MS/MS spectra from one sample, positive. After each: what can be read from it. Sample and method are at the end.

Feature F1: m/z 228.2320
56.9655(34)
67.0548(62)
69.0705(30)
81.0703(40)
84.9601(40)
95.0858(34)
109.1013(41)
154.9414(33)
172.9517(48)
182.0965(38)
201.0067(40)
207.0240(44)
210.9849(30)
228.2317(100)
Tentative composition C14H30NO+. A better scan would help confirm this. RT 7.5 min.

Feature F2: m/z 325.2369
55.0548(35) = C4H7+
57.0706(26) = C4H9+
67.0548(37) = C5H7+
69.0705(35) = C5H9+
71.0860(35) = C5H11+
81.0703(40) = C6H9+
83.0861(26) = C6H11+
93.0702(17) = C7H9+
95.0859(37) = C7H11+
97.1016(24) = C7H13+
109.1014(22) = C8H13+
125.0963(19) = C8H13O+
293.2101(100) = C18H29O3+ (loss of CH4O)
294.2144(16)
Tentatively the lipid FA 18:3;O2 methyl ester (C19H32O4, [M+H]+). RT 7.5 min.

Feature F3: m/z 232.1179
56.9654(37)
67.0548(33) = C5H7+
70.0657(45) = C4H8N+
81.0704(40) = C6H9+
84.0812(36) = C5H10N+
84.9601(91)
86.0969(42) = C5H12N+
91.0545(51) = C7H7+
93.0702(31) = C7H9+
105.0699(36) = C8H9+
128.9506(38)
216.1225(41)
230.1389(56)
232.1174(100) = C10H18NO5+ (precursor)
Tentative composition C10H18NO5+. This ion alone may not settle the call. RT 7.5 min.

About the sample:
Organism or sample type: Mus musculus
Acquired on: Q Exactive Plus
Study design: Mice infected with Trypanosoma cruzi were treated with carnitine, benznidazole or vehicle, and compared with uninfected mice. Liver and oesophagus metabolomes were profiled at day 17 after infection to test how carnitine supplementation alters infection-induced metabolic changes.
Time: 17 days after infection
Strain: C3H/HeJ
Health: acute Chagas disease
Treatment: infected, carnitine
Material: oesophagus
Method: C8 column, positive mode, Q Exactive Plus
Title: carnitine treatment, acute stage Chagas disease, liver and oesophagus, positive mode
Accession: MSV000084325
